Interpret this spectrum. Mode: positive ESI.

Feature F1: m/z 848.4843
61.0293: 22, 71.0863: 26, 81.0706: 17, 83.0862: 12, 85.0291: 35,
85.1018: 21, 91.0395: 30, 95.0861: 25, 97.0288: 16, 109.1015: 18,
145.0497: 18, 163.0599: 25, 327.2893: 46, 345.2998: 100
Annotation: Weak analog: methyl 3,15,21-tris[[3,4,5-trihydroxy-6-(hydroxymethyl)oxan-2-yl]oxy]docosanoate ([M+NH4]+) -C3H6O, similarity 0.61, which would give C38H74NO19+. Small ions: 145.0497 C6H9O4+, 109.1015 C8H13+, 97.0288 C5H5O2+, 95.0861 C7H11+, 91.0395 C3H7O3+, 85.1018 C6H13+, 85.0291 C4H5O2+, 83.0862 C6H11+, 81.0706 C6H9+. CE 27.5.

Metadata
Source given for the study: Coptis chinensis
Instrument: Q Exactive
Dataset: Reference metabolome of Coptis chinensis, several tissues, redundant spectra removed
